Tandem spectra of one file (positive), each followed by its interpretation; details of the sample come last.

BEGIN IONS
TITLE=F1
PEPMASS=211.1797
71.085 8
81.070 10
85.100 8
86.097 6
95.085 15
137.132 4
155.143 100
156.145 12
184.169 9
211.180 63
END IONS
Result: Tentatively N-(cyanomethyl)decanamide, CCCCCCCCCC(=O)NCC#N (C12H22N2O, [M+H]+). Class: Fatty Acyls. Confidence 0.59. RT = 640 s.
Candidates for C12H22N2O [M+H]+, with the chance of each: N-(cyanomethyl)decanamide, CCCCCCCCCC(=O)NCC#N, p=59%; something else, p=41%
Peaks: 71.085: C5H11+; 81.070: C6H9+; 85.100: C6H13+; 86.097: C5H12N+; 95.085: C7H11+; 137.132: C10H17+; 155.143: C10H19O+; 184.169: C11H22NO+; 211.180: C12H23N2O+ precursor

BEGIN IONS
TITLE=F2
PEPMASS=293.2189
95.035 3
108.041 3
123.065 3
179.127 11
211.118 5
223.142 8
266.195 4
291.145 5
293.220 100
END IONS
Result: Ion C15H30N2NaO2+, likely [M+Na]+ of C15H30N2O2; structure open. This ion alone may not settle the call. Confidence 0.71. RT = 637 s.
Peaks: 108.041: C4H7NNaO+; 223.142: C10H20N2NaO2+; 293.220: C15H30N2NaO2+ precursor

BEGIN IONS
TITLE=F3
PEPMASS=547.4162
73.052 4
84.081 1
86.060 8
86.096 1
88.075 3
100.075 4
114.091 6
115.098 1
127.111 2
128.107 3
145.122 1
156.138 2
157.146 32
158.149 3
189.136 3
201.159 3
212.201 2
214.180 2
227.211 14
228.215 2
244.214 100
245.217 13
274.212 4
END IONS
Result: Ion formula probably C26H55N6O6+. Confidence 0.77. RT = 610 s.
Candidates for C13H27N3O3 [2M+H]+, with the chance of each: Fragin, CCCCCCCC(=O)NCC(C(C)C)[N+]([O-])=NO, p=30%; something else, p=70%
Peaks: 86.060: C4H8NO+; 100.075: C5H10NO+; 114.091: C6H12NO+; 157.146: C7H17N4+; 227.211: C13H27N2O+; 244.214: C11H26N5O+; 274.212: C13H28N3O3+

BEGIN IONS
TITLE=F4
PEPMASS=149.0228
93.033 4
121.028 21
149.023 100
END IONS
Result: Ion formula probably C8H5O3+. Confidence 0.81. RT = 766 s.
Peaks: 93.033: C6H5O+; 121.028: C7H5O2+; 149.023: C8H5O3+ precursor

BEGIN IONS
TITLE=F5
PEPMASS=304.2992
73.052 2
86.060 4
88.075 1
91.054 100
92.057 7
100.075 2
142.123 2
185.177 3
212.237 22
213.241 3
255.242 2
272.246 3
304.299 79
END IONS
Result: Tentative formulas, best first: C21H38N+, score 0.59. Under C21H38N+: fragment formulas: 212.237 C14H30N+, 91.054 C7H7+. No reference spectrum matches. RT = 708 s

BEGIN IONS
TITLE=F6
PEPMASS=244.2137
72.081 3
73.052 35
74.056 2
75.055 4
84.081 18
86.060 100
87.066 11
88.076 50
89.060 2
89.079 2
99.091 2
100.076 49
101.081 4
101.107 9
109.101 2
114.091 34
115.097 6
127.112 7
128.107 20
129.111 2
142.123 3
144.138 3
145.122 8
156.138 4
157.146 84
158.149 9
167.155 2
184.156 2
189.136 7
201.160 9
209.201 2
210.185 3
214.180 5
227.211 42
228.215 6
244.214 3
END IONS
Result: Small ions: 101.107 C5H13N2+. Formula: undetermined. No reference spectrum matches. RT = 606 s

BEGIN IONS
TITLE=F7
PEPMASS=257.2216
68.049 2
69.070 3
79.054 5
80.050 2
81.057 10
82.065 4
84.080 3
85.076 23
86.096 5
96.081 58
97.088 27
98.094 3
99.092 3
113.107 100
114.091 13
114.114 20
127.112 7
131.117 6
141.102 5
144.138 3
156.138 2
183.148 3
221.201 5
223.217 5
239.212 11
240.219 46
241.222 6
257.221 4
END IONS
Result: Ion formula probably C14H29N2O2+. Confidence 0.79. RT = 566 s.
Peaks: 79.054: C6H7+; 82.065: C5H8N+; 85.076: C4H9N2+; 86.096: C5H12N+; 96.081: C6H10N+; 113.107: C6H13N2+; 114.091: C6H12NO+; 127.112: C8H15O+; 131.117: C6H15N2O+; 141.102: C7H13N2O+; 221.201: C14H25N2+; 239.212: C14H27N2O+; 257.221: C14H29N2O2+ precursor

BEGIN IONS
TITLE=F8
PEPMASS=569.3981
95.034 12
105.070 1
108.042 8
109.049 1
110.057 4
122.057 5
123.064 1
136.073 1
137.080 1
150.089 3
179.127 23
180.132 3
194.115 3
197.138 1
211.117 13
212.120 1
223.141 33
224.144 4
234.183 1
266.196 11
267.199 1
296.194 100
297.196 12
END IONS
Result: Ion formula probably C26H54N6NaO6+. Confidence 0.76. RT = 615 s.
Peaks: 108.042: C4H7NNaO+; 122.057: C5H9NNaO+

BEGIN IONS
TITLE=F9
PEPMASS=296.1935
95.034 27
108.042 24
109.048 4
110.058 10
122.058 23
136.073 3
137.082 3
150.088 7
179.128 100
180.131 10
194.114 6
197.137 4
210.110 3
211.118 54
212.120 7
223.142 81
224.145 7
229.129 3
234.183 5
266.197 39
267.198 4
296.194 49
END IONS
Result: Likely Fragin, CCCCCCCC(=O)NCC(C(C)C)[N+]([O-])=NO (C13H27N3O3, [M+Na]+). This ion alone may not settle the call. Confidence 0.77. RT = 606 s.
Peaks: 108.042: C4H7NNaO+; 110.058: C4H9NNaO+; 122.058: C5H9NNaO+; 194.114: C9H17NNaO2+; 223.142: C10H20N2NaO2+; 296.194: C13H27N3NaO3+ precursor

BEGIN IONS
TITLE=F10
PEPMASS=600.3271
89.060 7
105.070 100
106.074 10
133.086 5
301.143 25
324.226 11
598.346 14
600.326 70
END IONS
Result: Small ions: 105.070 C8H9+, 89.060 C4H9O2+. Formula: undetermined. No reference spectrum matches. RT = 817 s

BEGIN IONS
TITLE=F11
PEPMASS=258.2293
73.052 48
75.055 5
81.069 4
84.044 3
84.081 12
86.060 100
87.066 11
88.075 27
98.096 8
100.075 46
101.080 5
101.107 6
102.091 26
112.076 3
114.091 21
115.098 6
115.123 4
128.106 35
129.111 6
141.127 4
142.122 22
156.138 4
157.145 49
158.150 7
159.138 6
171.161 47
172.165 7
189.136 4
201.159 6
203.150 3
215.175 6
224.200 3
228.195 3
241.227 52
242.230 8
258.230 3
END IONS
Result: Small ions: 101.107 C5H13N2+. Tentative formulas, best first: C12H28N5O+, score 0.09. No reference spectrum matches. RT = 623 s

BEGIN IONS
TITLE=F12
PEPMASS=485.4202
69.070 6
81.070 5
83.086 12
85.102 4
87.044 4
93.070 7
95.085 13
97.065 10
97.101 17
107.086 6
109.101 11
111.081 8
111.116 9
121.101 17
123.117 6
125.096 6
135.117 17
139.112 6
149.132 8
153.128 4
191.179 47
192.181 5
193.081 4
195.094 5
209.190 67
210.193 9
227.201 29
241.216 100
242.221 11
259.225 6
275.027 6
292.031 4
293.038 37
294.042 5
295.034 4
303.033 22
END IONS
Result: Ion C29H57O5+, likely [M+H]+ of C29H56O5; structure open. Confidence 0.71. RT = 1093 s.
Candidates for C29H56O5 [M+H]+, with the chance of each: CCCCCCCCCCCC(O)CC(=O)OC(CCCCCCCCCCC)CC(=O)OC (in silico), p=11%; something else, p=89%
Peaks: 69.070: C5H9+; 81.070: C6H9+; 83.086: C6H11+; 85.102: C6H13+; 93.070: C7H9+; 95.085: C7H11+; 97.065: C6H9O+; 97.101: C7H13+; 107.086: C8H11+; 109.101: C8H13+; 111.081: C7H11O+; 111.116: C8H15+; 121.101: C9H13+; 123.117: C9H15+; 125.096: C8H13O+; 135.117: C10H15+; 139.112: C9H15O+; 149.132: C11H17+; 191.179: C14H23+; 209.190: C14H25O+; 227.201: C14H27O2+; 241.216: C15H29O2+; 259.225: C15H31O3+

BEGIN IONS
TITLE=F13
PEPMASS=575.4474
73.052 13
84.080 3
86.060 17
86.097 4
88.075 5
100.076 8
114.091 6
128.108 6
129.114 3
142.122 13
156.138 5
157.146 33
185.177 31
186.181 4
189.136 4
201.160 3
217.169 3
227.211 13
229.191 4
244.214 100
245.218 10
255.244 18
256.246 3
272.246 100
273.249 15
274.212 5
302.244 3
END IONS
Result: Small ions: 128.108 C7H14NO+, 86.060 C4H8NO+. Formula: undetermined. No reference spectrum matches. RT = 677 s

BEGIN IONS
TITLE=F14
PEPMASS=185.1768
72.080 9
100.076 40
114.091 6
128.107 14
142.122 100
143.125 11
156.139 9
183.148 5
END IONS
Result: Small ions: 156.139 C9H18NO+, 128.107 C7H14NO+, 72.080 C4H10N+. Formula: undetermined. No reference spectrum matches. RT = 686 s

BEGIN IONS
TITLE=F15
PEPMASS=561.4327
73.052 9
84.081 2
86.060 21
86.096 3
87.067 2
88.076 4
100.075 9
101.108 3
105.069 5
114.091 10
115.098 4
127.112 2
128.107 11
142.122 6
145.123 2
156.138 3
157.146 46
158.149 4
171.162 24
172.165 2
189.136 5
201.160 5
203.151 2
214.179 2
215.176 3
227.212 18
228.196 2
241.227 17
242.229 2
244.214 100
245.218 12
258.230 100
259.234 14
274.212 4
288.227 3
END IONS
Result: Small ions: 105.069 C8H9+, 86.060 C4H8NO+. Formula: undetermined. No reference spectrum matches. RT = 626 s

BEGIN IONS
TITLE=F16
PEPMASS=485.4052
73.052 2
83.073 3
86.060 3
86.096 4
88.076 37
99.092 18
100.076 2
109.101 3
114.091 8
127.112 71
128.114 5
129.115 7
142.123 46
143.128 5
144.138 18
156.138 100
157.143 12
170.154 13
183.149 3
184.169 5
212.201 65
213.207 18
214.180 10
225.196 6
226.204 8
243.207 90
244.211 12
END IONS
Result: Ion formula probably C26H53N4O4+. Confidence 0.63. RT = 862 s.
Peaks: 86.096: C5H12N+; 88.076: C4H10NO+; 99.092: C5H11N2+; 114.091: C6H12NO+; 127.112: C8H15O+; 142.123: C8H16NO+; 144.138: C8H18NO+; 156.138: C9H18NO+; 170.154: C10H20NO+; 184.169: C11H22NO+; 212.201: C13H26NO+; 214.180: C12H24NO2+; 225.196: C13H25N2O+; 243.207: C13H27N2O2+

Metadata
Organism: Burkholderia cenocepacia
MS platform: impact II
Sample: genotype: wild type; method: positive mode, impact II; extract: C18 SPE; medium: M9 minimal medium; strain: K56-2
Project: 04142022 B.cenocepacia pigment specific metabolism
